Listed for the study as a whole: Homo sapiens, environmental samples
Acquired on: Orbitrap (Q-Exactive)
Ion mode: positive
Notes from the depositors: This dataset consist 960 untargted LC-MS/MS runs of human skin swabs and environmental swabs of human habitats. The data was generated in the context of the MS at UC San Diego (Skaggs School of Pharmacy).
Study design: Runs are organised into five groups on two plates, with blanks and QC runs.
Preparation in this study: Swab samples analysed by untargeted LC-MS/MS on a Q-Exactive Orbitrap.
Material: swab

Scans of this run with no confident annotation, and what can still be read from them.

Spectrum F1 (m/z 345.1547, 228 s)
strong (>30%): 155.0702 [C8H11O3+] 173.0809 [C8H13O4+] 345.1562 [C16H25O8+ precursor] 217.1067 [C10H17O5+]
medium (5-30%): 111.0444 [C6H7O2+] 83.0497 [C5H7O+] 93.0704 [C7H9+] 81.0704 [C6H9+] 95.0860 [C7H11+] 107.0858 [C8H11+]
-> Best ion formula, uncertain: C16H25O8+. Estimated probability 0.78.

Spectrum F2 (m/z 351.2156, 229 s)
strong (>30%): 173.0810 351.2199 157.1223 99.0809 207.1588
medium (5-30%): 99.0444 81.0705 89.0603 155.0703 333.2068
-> Mass differences fit H2O to 333.2068. Candidate ion formulas, none certain: C20H31O5+ 0.89. Assuming C20H31O5+: fragment formulas: 333.2068 C20H29O4+, 207.1588 C10H23O4+, 173.0810 C8H13O4+, 157.1223 C9H17O2+, 155.0703 C8H11O3+, 99.0809 C6H11O+, 99.0444 C5H7O2+, 81.0705 C6H9+. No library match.

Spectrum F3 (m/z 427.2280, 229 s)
strong (>30%): 427.2296 [C20H36NaO8+ precursor]
medium (5-30%): 211.0939 [C9H16NaO4+] 125.0962 [C8H13O+] 89.0602 [C4H9O2+] 133.0860 267.1196 [C12H20NaO5+]
weak (<5%): 107.0859 [C8H11+] 217.1466 81.0704 [C6H9+] 99.0445 [C5H7O2+]
-> Best ion formula, uncertain: C20H36NaO8+.

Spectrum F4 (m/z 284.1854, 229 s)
strong (>30%): 163.0754 95.0860 [C7H11+] 114.0916 81.0705 [C6H9+] 253.0858 145.1011 [C11H13+] 93.0705 [C7H9+] 85.0654 [C5H9O+] 107.0859 [C8H11+] 109.1014 [C8H13+]
-> Ion formula C15H26NO4+; adduct and structure open. Estimated probability 1.00.

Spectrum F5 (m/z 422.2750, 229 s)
strong (>30%): 387.2378 [C20H35O7+ (loss of H2O + NH3)] 125.0963 [C8H13O+] 189.1121 [C9H17O4+] 217.1434 [C11H21O4+] 245.1381 [C12H21O5+] 97.1016 [C7H13+] 227.1276 [C12H19O4+]
medium (5-30%): 107.0860 [C8H11+] 388.2417 369.2278 [C20H33O6+ (loss of 2 H2O + NH3)]
-> Best ion formula, uncertain: C20H40NO8+.

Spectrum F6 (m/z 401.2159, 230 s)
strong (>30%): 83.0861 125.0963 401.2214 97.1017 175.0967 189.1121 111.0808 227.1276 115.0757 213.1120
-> Fragments with one fitting formula: 125.0963 C8H13O+, 115.0757 C6H11O2+, 111.0808 C7H11O+, 97.1017 C7H13+, 83.0861 C6H11+. Candidate ion formulas, none certain: C20H33O8+ 0.45. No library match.

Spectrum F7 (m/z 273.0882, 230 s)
strong (>30%): 215.0467 [C9H12O4P+ (loss of C3H6O)] 175.0155 [C6H8O4P+ (loss of C6H10O)] 187.0155 [C7H8O4P+ (loss of C5H10O)]
medium (5-30%): 99.0809 [C6H11O+] 95.0860 [C7H11+] 155.1066 [C9H15O2+] 216.0503 117.0701 [C9H9+] 81.0705 [C6H9+] 109.1015 [C8H13+]
-> Best ion formula, uncertain: C12H18O5P+. A better scan would help confirm this. Estimated probability 0.70.

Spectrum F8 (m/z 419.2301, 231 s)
strong (>30%): 227.1276 [C12H19O4+] 213.1119 [C11H17O4+] 401.2175 [C20H33O8+ (loss of H2O)] 125.0963 [C8H13O+] 83.0861 [C6H11+] 189.1121 [C9H17O4+] 175.0968 [C8H15O4+] 97.1016 [C7H13+] 245.1378 [C12H21O5+] 111.0808 [C7H11O+]
-> Best ion formula, uncertain: C20H35O9+.

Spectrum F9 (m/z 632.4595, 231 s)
strong (>30%): 133.0860 115.0757 [C6H11O2+] 173.1173 [C9H17O3+] 117.0913 [C6H13O2+] 75.0447 [C3H7O2+] 191.1278 [C9H19O4+] 113.0600 [C6H9O2+]
medium (5-30%): 249.1696 [C12H25O5+] 99.0809 [C6H11O+] 97.0653 [C6H9O+]
-> Tentatively CC(O)COC(C)COC(C)COC(COCC(C)OCC(C)OC(C)CO)COCC(C)OCC(C)OC(C)CO or a related isomer (C30H62O12, [M+NH4]+). Estimated probability 0.51.

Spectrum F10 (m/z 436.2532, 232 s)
strong (>30%): 401.2176 [C20H33O8+ (loss of H2O + NH3)] 227.1275 [C12H19O4+] 213.1118 [C11H17O4+] 84.0814 125.0963 [C8H13O+] 189.1124 [C9H17O4+] 83.0861 [C6H11+] 175.0987 [C11H13NO+•] 95.0861 [C7H11+] 93.0704 [C7H9+]
-> Best ion formula, uncertain: C20H38NO9+. Estimated probability 0.85.

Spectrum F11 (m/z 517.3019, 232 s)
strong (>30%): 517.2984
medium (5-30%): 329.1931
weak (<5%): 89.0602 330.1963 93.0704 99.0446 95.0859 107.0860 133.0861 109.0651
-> Fragments with one fitting formula: 109.0651 C7H9O+, 107.0860 C8H11+, 99.0446 C5H7O2+, 95.0859 C7H11+, 93.0704 C7H9+, 89.0602 C4H9O2+. Possible markers: 89.0602 (polyethylene glycol unit). Formula: undetermined. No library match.

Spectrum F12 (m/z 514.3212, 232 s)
strong (>30%): 85.0290 [C4H5O2+] 145.0496 [C6H9O4+] 127.0391 [C6H7O3+]
medium (5-30%): 97.0289 [C5H5O2+] 163.0602 [C6H11O5+] 143.1067 [C8H15O2+] 89.0602 [C4H9O2+] 99.0444 [C5H7O2+] 109.0287 [C6H5O2+] 133.0860
-> Best ion formula, uncertain: C23H48NO11+. Estimated probability 0.50.

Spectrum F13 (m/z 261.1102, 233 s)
strong (>30%): 261.1089 [C13H18NaO4+ precursor]
medium (5-30%): 99.0444 [C5H7O2+] 95.0860 [C7H11+] 107.0859 [C8H11+] 109.1015 [C8H13+] 133.1013 93.0705 [C7H9+] 185.1326 244.1454 119.0856 [C9H11+]
-> Ion C13H18NaO4+, likely [M+Na]+ of C13H18O4; structure open. A better scan would help confirm this. Estimated probability 0.73.

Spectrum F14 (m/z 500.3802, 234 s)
strong (>30%): 117.0913 [C6H13O2+] 175.1329 [C9H19O3+]
medium (5-30%): 233.1748 [C12H25O4+] 115.0756 [C6H11O2+] 483.3538 [C24H51O9+ (loss of NH3)] 118.0946 89.0603 [C4H9O2+] 85.0290 [C4H5O2+] 447.3458 176.1364
-> [M+NH4]+ of C24H50O9, probably PPG (8), CC(O)COC(C)COC(C)COC(C)COC(C)COC(C)COC(C)COC(C)CO. Class: Organooxygen compounds. Estimated probability 0.74.
Chance of each structure for C24H50O9 [M+NH4]+: PPG (8), CC(O)COC(C)COC(C)COC(C)COC(C)COC(C)COC(C)COC(C)CO, p=0.74; OCCCOCCCOCCCOCCCOCCCOCCCOCCCOCCCO, p=0.05; CC(O)COC(C)COC(C)COC(C)COCC(C)OCC(C)OCC(C)OCC(C)O, p=0.04; none of these, p=0.17

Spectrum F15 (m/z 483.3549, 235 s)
strong (>30%): 117.0913 [C6H13O2+] 175.1329 [C9H19O3+]
medium (5-30%): 115.0756 [C6H11O2+] 89.0602 [C4H9O2+] 95.0860 [C7H11+] 99.0445 [C5H7O2+] 81.0705 [C6H9+] 107.0859 [C8H11+] 123.0435 [C7H7O2+] 311.1835
-> Tentatively PPG (8), CC(O)COC(C)COC(C)COC(C)COC(C)COC(C)COC(C)COC(C)CO or a related isomer (C24H50O9, [M+H]+). A better scan would help confirm this. Estimated probability 0.62.
Chance of each structure for C24H50O9 [M+H]+: PPG (8), CC(O)COC(C)COC(C)COC(C)COC(C)COC(C)COC(C)COC(C)CO, p=0.39; none of these, p=0.61

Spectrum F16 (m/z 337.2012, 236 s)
strong (>30%): 127.0755 [C7H11O2+] 337.2001 [C19H29O5+ precursor] 99.0809 [C6H11O+]
medium (5-30%): 81.0705 [C6H9+] 95.0860 [C7H11+] 273.1891 301.1841 107.0858 [C8H11+] 145.1012 [C11H13+] 93.0703 [C7H9+]
-> Ion C19H29O5+, likely [M+H]+ of C19H28O5; structure open. Estimated probability 0.77.

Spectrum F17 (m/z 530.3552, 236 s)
strong (>30%): 143.1067 [C8H15O2+]
medium (5-30%): 89.0603 [C4H9O2+] 133.0860 144.1102 99.0446 [C5H7O2+] 109.0651 [C7H9O+] 125.0962 [C8H13O+] 93.0704 [C7H9+] 81.0705 [C6H9+] 107.0858 [C8H11+]
-> [M+NH4]+ of C24H48O11; best candidate, uncertain: CCCCCC(=O)OCCOCCOCCOCCOCCOCCOCCOCCOCCO. Estimated probability 0.60.
Chance of each structure for C24H48O11 [M+NH4]+: CCCCCC(=O)OCCOCCOCCOCCOCCOCCOCCOCCOCCO, p=0.60; none of these, p=0.40

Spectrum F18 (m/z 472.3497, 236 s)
strong (>30%): 89.0602 [C4H9O2+] 133.0860 115.1121 [C7H15O+] 173.1537 [C10H21O2+] 177.1122 [C8H17O4+]
medium (5-30%): 283.1753 [C12H27O7+] 99.0444 [C5H7O2+] 107.0859 [C8H11+] 125.0961 [C8H13O+] 93.0704 [C7H9+]
-> Best ion formula, uncertain: C22H50NO9+. A better scan would help confirm this. Estimated probability 0.69.
Chance of each structure for C22H46O9 [M+NH4]+: CCCCCCOCCOCCOCCOCCOCCOCCOCCOCCO, p=0.11; CCC(C)CCOCCOCCOCCOCCOCCOCCOCCOCCO, p=0.05; none of these, p=0.84

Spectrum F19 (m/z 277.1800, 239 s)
strong (>30%): 277.1797 [C17H25O3+ precursor] 231.1743 [C16H23O+ (loss of CH2O2)] 123.0806 [C8H11O+]
medium (5-30%): 121.1014 [C9H13+] 109.0651 [C7H9O+] 213.1636 [C16H21+ (loss of CH2O2 + H2O)] 233.1325 232.1776 91.0547 [C7H7+] 105.0703 [C8H9+]
-> [M+H]+ of C17H24O3; best candidate, uncertain: 13-Keto-8(14)-Podocarpen-18-oic acid, CC1(C(=O)O)CCCC2(C)C3CCC(=O)C=C3CCC12. Estimated probability 0.60.
Chance of each structure for C17H24O3 [M+H]+: 13-Keto-8(14)-Podocarpen-18-oic acid, CC1(C(=O)O)CCCC2(C)C3CCC(=O)C=C3CCC12, p=0.60; none of these, p=0.40

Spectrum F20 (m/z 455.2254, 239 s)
strong (>30%): 455.2249 [C21H36NaO9+ precursor]
medium (5-30%): 211.0940 [C9H16NaO4+] 267.1200 [C12H20NaO5+] 189.1121 [C9H17O4+] 245.1380 [C12H21O5+]
weak (<5%): 125.0962 [C8H13O+] 97.1016 [C7H13+] 268.1230 212.0974 107.0859 [C8H11+]
-> Best ion formula, uncertain: C21H36NaO9+.

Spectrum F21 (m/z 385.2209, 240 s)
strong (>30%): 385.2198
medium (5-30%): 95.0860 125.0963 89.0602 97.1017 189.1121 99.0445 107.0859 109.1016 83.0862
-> Fragments with one fitting formula: 125.0963 C8H13O+, 109.1016 C8H13+, 107.0859 C8H11+, 99.0445 C5H7O2+, 97.1017 C7H13+, 95.0860 C7H11+, 89.0602 C4H9O2+, 83.0862 C6H11+. Possible markers: 89.0602 (polyethylene glycol unit). Formula: undetermined. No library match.

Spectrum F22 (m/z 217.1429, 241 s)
strong (>30%): 125.0963 [C8H13O+ (loss of C3H8O3)] 97.1017 [C7H13+] 217.1426 [C11H21O4+ precursor] 107.0859 [C8H11+]
medium (5-30%): 135.0805 [C9H11O+ (loss of C2H10O3)] 153.0910 [C9H13O2+ (loss of C2H8O2)] 83.0861 [C6H11+] 93.0704 [C7H9+] 171.1378 [C10H19O2+ (loss of CH2O2)] 126.0996
-> [M+H]+ of C11H20O4; best candidate, uncertain: azelaic acid monoethyl ester, CCOC(=O)CCCCCCCC(=O)O. Estimated probability 0.55.
Chance of each structure for C11H20O4 [M+H]+: azelaic acid monoethyl ester, CCOC(=O)CCCCCCCC(=O)O, p=0.55; Undecanedioic acid, O=C(O)CCCCCCCCCC(=O)O, p=0.03; none of these, p=0.42

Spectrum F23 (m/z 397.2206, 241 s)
strong (>30%): 125.0963 [C8H13O+] 227.1277 [C12H19O4+] 189.1122 [C9H17O4+] 397.2215 [C21H33O7+ precursor] 97.1017 [C7H13+] 107.0860 [C8H11+]
medium (5-30%): 109.1016 [C8H13+] 83.0862 [C6H11+] 81.0705 [C6H9+] 93.0704 [C7H9+]
-> Best ion formula, uncertain: C21H33O7+. Another ion of the same compound would help confirm this. Estimated probability 0.62.

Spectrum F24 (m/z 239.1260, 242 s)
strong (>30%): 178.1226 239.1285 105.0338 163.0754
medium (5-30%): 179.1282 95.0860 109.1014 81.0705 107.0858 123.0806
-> Fragments with one fitting formula: 123.0806 C8H11O+, 109.1014 C8H13+, 95.0860 C7H11+, 81.0705 C6H9+. Formula: undetermined. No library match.

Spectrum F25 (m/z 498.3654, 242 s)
strong (>30%): 115.0757 [C6H11O2+] 117.0913 [C6H13O2+] 175.1330 [C9H19O3+]
medium (5-30%): 85.0289 [C4H5O2+] 97.0653 [C6H9O+] 89.0603 [C4H9O2+] 99.0445 [C5H7O2+] 145.0513 133.0860 81.0706 [C6H9+]
-> Ion C24H52NO9+, likely [M+NH4]+ of C24H48O9; structure open. Estimated probability 0.88.

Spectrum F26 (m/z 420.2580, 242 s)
strong (>30%): 227.1275 [C12H19O4+] 95.0860 [C7H11+] 385.2225 [C20H33O7+ (loss of H2O + NH3)] 245.1381 [C12H21O5+] 215.1275 [C11H19O4+] 125.0962 [C8H13O+] 189.1120 [C9H17O4+]
medium (5-30%): 109.1015 [C8H13+] 213.1116 [C11H17O4+] 97.1016 [C7H13+]
-> Best ion formula, uncertain: C20H38NO8+.

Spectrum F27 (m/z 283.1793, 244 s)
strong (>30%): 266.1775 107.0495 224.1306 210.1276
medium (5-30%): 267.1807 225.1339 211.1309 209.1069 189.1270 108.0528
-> Candidate ion formulas, none certain: C18H23N2O+ 0.74. Top candidate: [M+H]+ of C18H22N2O. Assuming C18H23N2O+: peaks explained: 210.1276 C15H16N+, 209.1069 C14H13N2+, 189.1270 C13H17O+, 107.0495 C7H7O+. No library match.

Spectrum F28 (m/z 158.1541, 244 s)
strong (>30%): 158.1539 [C9H20NO+ precursor] 102.0918 [C5H12NO+ (loss of C4H8)]
weak (<5%): 103.0950 128.9510 131.0856 146.9610 116.1074 135.9454 117.0703 113.9638
-> Ion C9H20NO+, likely [M+H]+ of C9H19NO; structure open. A better scan would help confirm this. Estimated probability 0.79.

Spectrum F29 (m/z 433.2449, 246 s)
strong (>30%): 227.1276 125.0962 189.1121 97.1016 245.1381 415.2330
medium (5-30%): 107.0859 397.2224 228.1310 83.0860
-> Probably not a sample metabolite as such: magnesium adduct ion, MgC18H39N3O5S+. Estimated probability 0.54.

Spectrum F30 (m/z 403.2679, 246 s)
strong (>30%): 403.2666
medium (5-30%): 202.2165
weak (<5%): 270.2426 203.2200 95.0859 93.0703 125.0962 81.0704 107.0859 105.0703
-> Best ion formula, uncertain: C19H40NaO7+. Another ion of the same compound would help confirm this.

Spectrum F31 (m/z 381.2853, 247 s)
strong (>30%): 133.0860 89.0602 [C4H9O2+] 115.1120 [C7H15O+] 173.1536 [C10H21O2+]
medium (5-30%): 95.0860 [C7H11+] 115.0756 [C6H11O2+] 107.0859 [C8H11+] 99.0445 [C5H7O2+] 117.0912 [C6H13O2+] 93.0704 [C7H9+]
-> Best ion formula, uncertain: C19H41O7+. Another ion of the same compound would help confirm this. Estimated probability 0.83.

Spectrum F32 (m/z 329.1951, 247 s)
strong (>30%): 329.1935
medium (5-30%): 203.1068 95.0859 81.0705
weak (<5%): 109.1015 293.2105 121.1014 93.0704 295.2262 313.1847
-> Fragments with one fitting formula: 121.1014 C9H13+, 109.1015 C8H13+, 95.0859 C7H11+, 93.0704 C7H9+, 81.0705 C6H9+. Candidate ion formulas, none certain: C17H29O6+ 0.16. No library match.

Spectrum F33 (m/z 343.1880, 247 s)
strong (>30%): 243.0990 [C8H20O6P+] 98.9846 [H4O4P+] 143.0104 [C2H8O5P+] 101.0965 [C6H13O+] 83.0861 [C6H11+]
medium (5-30%): 125.0000 [C2H6O4P+] 199.0729 [C6H16O5P+] 343.1873 [C14H32O7P+ precursor] 89.0602 [C4H9O2+] 244.1027
-> [M+H]+ of C14H31O7P; best candidate, uncertain: bis(2-butoxyethyl) 2-hydroxyethyl phosphate, CCCCOCCOP(=O)(OCCO)OCCOCCCC. Estimated probability 0.63.
Chance of each structure for C14H31O7P [M+H]+: bis(2-butoxyethyl) 2-hydroxyethyl phosphate, CCCCOCCOP(=O)(OCCO)OCCOCCCC, p=0.63; CCCCOCCOCCOP(=O)(O)OCCOCCCC (in silico), p=0.05; none of these, p=0.32

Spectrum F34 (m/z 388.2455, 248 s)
strong (>30%): 243.0991 [C8H20O6P+] 343.1876 [C14H32O7P+ (loss of C2H7N)] 143.0104 [C2H8O5P+]
medium (5-30%): 98.9846 [H4O4P+] 101.0965 [C6H13O+] 83.0861 [C6H11+] 199.0729 [C6H16O5P+] 344.1911 124.9999 [C2H6O4P+] 244.1024
-> Ion C16H39NO7P+, likely [M+NH4]+ of C16H35O7P; structure open. Class: Organic phosphoric acids and derivatives. Estimated probability 0.83.
Chance of each structure for C16H35O7P [M+NH4]+: CCCCOCCOP(=O)(OCCOCC)OCCOCCCC (in silico), p=0.10; none of these, p=0.90
